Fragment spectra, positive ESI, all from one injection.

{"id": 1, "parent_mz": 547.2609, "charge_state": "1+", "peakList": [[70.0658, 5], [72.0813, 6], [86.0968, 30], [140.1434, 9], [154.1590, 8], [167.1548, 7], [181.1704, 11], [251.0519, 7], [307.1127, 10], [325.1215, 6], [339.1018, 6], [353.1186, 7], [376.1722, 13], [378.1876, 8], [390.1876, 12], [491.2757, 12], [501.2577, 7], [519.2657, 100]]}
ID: Small ions: 167.1548 C10H19N2+, 154.1590 C10H20N+, 140.1434 C9H18N+, 86.0968 C5H12N+, 72.0813 C4H10N+, 70.0658 C4H8N+. Often a marker: 86.0968 (leucine or isoleucine immonium); isomers are possible. Elutes at 116 s.

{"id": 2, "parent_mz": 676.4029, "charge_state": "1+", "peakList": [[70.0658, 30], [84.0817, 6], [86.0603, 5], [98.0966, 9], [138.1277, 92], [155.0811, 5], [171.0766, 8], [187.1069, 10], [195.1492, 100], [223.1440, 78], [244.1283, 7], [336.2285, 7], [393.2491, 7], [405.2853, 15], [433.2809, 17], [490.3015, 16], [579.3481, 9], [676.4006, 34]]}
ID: Small ions: 171.0766 C7H11N2O3+, 138.1277 C9H16N+, 98.0966 C6H12N+, 86.0603 C4H8NO+. Elutes at 114 s.

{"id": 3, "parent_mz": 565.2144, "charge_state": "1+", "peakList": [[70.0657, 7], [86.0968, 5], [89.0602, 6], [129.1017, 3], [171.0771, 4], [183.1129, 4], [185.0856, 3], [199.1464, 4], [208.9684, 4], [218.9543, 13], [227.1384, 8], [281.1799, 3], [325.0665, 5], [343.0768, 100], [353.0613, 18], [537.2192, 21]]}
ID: Small ions: 89.0602 C4H9O2+, 70.0657 C4H8N+. Elutes at 111 s.

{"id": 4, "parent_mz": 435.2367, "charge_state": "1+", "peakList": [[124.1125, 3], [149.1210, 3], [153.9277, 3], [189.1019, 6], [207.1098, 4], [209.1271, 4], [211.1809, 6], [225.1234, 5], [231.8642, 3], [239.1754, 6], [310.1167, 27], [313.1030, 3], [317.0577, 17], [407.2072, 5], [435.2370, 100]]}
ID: Losses from the precursor: C2H4 to 407.2072. Small ions: 124.1125 C8H14N+. Elutes at 115 s.

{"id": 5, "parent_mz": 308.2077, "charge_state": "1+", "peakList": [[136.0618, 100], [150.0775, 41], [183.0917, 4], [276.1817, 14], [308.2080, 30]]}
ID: Losses from the precursor: CH4O to 276.1817. Small ions: 150.0775 C6H8N5+, 136.0618 C5H6N5+. Often a marker: 136.0618 (protonated adenine); isomers are possible. Candidate ion formulas, none certain: C15H26N5O2+ (77% of fragment height). Elutes at 126 s.

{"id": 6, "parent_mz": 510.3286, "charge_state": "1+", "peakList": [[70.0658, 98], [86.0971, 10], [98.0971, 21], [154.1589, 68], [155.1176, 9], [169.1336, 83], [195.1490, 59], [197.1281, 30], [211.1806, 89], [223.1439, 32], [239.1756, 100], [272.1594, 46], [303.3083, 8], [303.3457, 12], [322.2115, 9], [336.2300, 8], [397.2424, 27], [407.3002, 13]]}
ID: Small ions: 169.1336 C9H17N2O+, 98.0971 C6H12N+, 86.0971 C5H12N+, 70.0658 C4H8N+. Often a marker: 70.0658 (proline immonium); isomers are possible. Elutes at 118 s.

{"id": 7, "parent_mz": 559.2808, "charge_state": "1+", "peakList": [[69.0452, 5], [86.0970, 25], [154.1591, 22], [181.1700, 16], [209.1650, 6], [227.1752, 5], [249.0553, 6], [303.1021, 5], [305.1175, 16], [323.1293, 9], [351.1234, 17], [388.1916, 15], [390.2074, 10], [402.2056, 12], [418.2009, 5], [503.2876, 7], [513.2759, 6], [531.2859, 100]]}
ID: Candidate ion formulas, none certain: C33H39N2O6+ (84% of fragment height). If right, neutral C33H38N2O6, [M+H]+. Under C33H39N2O6+: assigned ions: 531.2859 C32H39N2O5+, 513.2759 C32H37N2O4+, 390.2074 C25H28NO3+, 388.1916 C25H26NO3+, 351.1234 C21H19O5+, 323.1293 C20H19O4+, 305.1175 C20H17O3+, 303.1021 C20H15O3+, 249.0553 C16H9O3+, 227.1752 C12H23N2O2+, 209.1650 C12H21N2O+, 181.1700 C11H21N2+, 154.1591 C10H20N+, 86.0970 C5H12N+, 69.0452 C3H5N2+. Elutes at 125 s.

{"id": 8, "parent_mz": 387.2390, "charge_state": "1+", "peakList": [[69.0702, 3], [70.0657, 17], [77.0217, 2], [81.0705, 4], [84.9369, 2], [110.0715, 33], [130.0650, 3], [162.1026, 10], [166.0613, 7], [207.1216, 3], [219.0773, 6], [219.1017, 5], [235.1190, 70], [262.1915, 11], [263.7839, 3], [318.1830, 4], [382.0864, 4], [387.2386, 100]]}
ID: Candidate ion formulas, none certain: C21H31N4O3+ (85% of fragment height). If right, neutral C21H30N4O3, [M+H]+. Under C21H31N4O3+: assigned ions: 318.1830 C17H24N3O3+, 262.1915 C15H24N3O+, 235.1190 C11H15N4O2+, 219.1017 C13H15O3+, 219.0773 C11H11N2O3+, 166.0613 C7H8N3O2+, 162.1026 C9H12N3+, 130.0650 C9H8N+, 110.0715 C5H8N3+, 81.0705 C6H9+, 70.0657 C4H8N+. Elutes at 112 s.

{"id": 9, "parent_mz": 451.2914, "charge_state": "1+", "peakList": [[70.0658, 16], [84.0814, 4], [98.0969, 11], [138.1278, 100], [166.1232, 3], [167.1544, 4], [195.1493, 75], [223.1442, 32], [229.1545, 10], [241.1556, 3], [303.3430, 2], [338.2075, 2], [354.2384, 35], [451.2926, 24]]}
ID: Small ions: 138.1278 C9H16N+, 98.0969 C6H12N+, 70.0658 C4H8N+. Often a marker: 70.0658 (proline immonium); isomers are possible. Elutes at 119 s.

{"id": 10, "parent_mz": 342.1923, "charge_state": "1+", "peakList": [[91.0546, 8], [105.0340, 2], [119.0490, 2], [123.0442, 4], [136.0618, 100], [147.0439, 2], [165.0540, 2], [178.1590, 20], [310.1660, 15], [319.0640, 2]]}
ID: Losses from the precursor: CH4O to 310.1660. Candidate ion formulas, none certain: C18H24N5O2+ (77% of fragment height). If right, neutral C18H23N5O2, [M+H]+. Under C18H24N5O2+: assigned ions: 178.1590 C12H20N+, 136.0618 C5H6N5+, 91.0546 C7H7+. Elutes at 125 s.

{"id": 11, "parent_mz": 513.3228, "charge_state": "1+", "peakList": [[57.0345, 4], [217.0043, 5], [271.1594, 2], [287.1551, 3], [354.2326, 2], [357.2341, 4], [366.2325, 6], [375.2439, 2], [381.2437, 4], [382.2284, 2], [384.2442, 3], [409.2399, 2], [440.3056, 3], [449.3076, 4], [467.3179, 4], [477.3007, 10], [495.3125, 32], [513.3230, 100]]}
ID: Losses from the precursor: H2O to 495.3125, CH2O2 to 467.3179, CH2O2 + H2O to 449.3076. Elutes at 123 s.

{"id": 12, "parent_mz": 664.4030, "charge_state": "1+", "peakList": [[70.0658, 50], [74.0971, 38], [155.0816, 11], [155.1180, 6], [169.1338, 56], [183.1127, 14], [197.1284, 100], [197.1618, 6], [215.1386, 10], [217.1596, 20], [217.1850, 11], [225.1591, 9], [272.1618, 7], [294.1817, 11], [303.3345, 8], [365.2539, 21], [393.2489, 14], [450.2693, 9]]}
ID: Small ions: 169.1338 C9H17N2O+, 155.1180 C8H15N2O+, 155.0816 C7H11N2O2+, 74.0971 C4H12N+, 70.0658 C4H8N+. Often a marker: 70.0658 (proline immonium); isomers are possible. Elutes at 113 s.

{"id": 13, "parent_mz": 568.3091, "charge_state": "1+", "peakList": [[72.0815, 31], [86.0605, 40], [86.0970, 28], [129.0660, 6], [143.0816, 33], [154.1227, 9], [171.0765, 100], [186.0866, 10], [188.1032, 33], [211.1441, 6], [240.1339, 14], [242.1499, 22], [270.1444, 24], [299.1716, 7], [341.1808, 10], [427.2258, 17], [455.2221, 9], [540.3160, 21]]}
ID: Losses from the precursor: CO to 540.3160. Small ions: 171.0765 C7H11N2O3+, 154.1227 C9H16NO+, 143.0816 C6H11N2O2+, 129.0660 C5H9N2O2+, 86.0970 C5H12N+, 86.0605 C4H8NO+, 72.0815 C4H10N+. Often a marker: 86.0970 (leucine or isoleucine immonium); isomers are possible. Elutes at 119 s.

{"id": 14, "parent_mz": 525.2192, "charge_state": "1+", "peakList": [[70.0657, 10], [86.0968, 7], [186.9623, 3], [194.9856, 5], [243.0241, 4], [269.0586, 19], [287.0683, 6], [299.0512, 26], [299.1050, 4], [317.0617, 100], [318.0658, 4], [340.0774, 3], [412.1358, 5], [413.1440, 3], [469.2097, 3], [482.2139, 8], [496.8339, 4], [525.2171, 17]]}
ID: Small ions: 86.0968 C5H12N+, 70.0657 C4H8N+. Elutes at 125 s.

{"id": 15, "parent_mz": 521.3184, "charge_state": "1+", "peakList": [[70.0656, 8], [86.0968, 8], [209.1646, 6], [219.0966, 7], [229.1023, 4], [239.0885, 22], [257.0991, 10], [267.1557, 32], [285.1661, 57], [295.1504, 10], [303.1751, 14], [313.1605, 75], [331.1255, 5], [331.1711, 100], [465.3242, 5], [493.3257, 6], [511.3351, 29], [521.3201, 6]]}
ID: Small ions: 86.0968 C5H12N+, 70.0656 C4H8N+. Elutes at 124 s.

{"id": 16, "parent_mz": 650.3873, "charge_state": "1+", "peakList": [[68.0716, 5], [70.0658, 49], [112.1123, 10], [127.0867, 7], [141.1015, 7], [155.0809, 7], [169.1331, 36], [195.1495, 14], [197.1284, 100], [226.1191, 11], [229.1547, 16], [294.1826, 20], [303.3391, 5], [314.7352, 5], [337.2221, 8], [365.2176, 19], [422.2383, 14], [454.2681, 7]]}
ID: Small ions: 127.0867 C6H11N2O+, 112.1123 C7H14N+, 70.0658 C4H8N+. Often a marker: 70.0658 (proline immonium); isomers are possible. Elutes at 112 s.

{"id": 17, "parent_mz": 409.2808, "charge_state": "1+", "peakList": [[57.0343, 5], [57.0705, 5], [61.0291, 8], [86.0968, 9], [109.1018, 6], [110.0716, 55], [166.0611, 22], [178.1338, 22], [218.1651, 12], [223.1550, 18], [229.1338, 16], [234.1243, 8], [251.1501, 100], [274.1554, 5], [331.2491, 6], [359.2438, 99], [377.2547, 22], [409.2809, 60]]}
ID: Ion formula probably C21H37N4O4+. Confidence 0.62. Elutes at 124 s.
Fragment ions: 409.2809 = C21H37N4O4+ precursor; 377.2547 = C20H33N4O3+ (loss of CH4O); 331.2491 = C19H31N4O+ (loss of C2H6O3); 251.1501 = C12H19N4O2+ (loss of C9H18O2); 234.1243 = C12H16N3O2+ (loss of C9H21NO2); 223.1550 = C11H19N4O+ (loss of C10H18O3); 218.1651 = C13H20N3+ (loss of C8H17NO4); 178.1338 = C10H16N3+; 166.0611 = C7H8N3O2+; 110.0716 = C5H8N3+; 109.1018 = C8H13+; 86.0968 = C5H12N+; 61.0291 = C2H5O2+; 57.0705 = C4H9+; 57.0343 = C3H5O+

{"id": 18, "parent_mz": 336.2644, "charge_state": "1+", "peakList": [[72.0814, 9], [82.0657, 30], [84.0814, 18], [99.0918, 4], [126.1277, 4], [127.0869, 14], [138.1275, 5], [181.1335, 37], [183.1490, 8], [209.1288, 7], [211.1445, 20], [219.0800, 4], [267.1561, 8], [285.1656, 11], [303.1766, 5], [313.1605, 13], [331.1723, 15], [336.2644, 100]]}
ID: Candidate ion formulas, none certain: C19H34N3O2+ (63% of fragment height). Under C19H34N3O2+: main product ions: 211.1445 C11H19N2O2+, 209.1288 C11H17N2O2+, 183.1490 C10H19N2O+, 181.1335 C10H17N2O+, 138.1275 C9H16N+, 127.0869 C6H11N2O+, 126.1277 C8H16N+, 99.0918 C5H11N2+, 84.0814 C5H10N+, 82.0657 C5H8N+, 72.0814 C4H10N+. Elutes at 119 s.

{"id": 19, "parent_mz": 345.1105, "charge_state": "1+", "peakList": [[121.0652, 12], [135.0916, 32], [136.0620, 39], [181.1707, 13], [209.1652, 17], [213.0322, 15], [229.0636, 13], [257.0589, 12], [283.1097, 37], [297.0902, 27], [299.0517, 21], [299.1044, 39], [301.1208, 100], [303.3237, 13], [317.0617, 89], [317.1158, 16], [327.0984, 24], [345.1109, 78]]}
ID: Losses from the precursor: CO to 317.1158, CO2 to 301.1208. Small ions: 136.0620 C5H6N5+, 135.0916 C8H11N2+, 121.0652 C8H9O+. Often a marker: 136.0620 (protonated adenine); isomers are possible. Elutes at 123 s.

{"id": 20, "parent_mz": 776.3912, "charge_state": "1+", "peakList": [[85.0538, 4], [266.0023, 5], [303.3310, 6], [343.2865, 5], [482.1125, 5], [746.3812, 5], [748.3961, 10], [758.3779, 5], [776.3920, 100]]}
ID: Ion formula probably C33H55N9NaO11+. This ion alone may not settle the call. Elutes at 117 s.

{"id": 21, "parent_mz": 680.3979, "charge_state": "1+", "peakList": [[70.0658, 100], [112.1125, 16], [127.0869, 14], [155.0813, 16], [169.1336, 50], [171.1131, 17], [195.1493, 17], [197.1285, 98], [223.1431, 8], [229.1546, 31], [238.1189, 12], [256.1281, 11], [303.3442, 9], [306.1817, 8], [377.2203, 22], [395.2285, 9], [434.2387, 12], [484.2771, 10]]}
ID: Small ions: 171.1131 C8H15N2O2+, 169.1336 C9H17N2O+, 127.0869 C6H11N2O+, 112.1125 C7H14N+, 70.0658 C4H8N+. Often a marker: 70.0658 (proline immonium); isomers are possible. Elutes at 113 s.

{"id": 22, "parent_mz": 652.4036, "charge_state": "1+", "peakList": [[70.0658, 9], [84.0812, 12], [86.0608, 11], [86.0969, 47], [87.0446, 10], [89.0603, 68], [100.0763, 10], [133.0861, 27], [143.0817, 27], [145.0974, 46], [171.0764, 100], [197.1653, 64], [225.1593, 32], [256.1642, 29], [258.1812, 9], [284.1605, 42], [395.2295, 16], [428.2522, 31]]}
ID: Small ions: 171.0764 C7H11N2O3+, 145.0974 C6H13N2O2+, 143.0817 C6H11N2O2+, 133.0861 C6H13O3+, 100.0763 C5H10NO+, 89.0603 C4H9O2+, 87.0446 C4H7O2+, 86.0969 C5H12N+, 84.0812 C5H10N+, 70.0658 C4H8N+. Often a marker: 133.0861 (polyethylene glycol unit), 89.0603 (polyethylene glycol unit), 86.0969 (leucine or isoleucine immonium); isomers are possible. Elutes at 118 s.

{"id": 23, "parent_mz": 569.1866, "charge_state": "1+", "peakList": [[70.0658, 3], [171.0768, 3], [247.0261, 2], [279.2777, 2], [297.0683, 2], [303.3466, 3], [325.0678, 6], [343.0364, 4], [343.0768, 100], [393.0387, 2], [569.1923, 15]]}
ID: Not annotated. Elutes at 115 s.

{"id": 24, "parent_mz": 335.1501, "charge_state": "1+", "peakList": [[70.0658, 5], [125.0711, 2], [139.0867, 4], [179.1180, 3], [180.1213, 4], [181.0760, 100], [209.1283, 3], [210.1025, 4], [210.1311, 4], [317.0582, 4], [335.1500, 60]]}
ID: Candidate ion formulas, none certain: C19H19N4O2+ (61% of fragment height). If right, neutral C19H18N4O2, [M+H]+. Under C19H19N4O2+: fragments: 181.0760 C12H9N2+, 70.0658 C4H8N+. Elutes at 112 s.

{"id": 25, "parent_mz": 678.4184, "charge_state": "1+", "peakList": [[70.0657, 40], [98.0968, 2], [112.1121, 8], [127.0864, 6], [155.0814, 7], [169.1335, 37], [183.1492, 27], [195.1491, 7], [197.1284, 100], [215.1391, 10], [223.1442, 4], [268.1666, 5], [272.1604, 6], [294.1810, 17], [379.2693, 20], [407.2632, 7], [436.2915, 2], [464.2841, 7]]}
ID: Ion formula probably C33H56N7O8+. This ion alone may not settle the call. Confidence 0.77. Elutes at 125 s.
Fragment ions: 464.2841 = C18H38N7O7+; 407.2632 = C16H35N6O6+; 379.2693 = C19H39O7+; 294.1810 = C13H22N6O2+•; 272.1604 = C12H22N3O4+; 268.1666 = C13H22N3O3+; 215.1391 = C10H19N2O3+; 197.1284 = C10H17N2O2+; 195.1491 = C11H19N2O+; 183.1492 = C10H19N2O+; 169.1335 = C9H17N2O+; 155.0814 = C7H11N2O2+; 127.0864 = C6H11N2O+; 112.1121 = C7H14N+; 70.0657 = C4H8N+

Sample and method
Organism or sample type: Staphylococcus
Acquired on: Q Exactive HF
Preparation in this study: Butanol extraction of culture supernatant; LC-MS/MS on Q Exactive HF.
Sample: medium: BHI
Project: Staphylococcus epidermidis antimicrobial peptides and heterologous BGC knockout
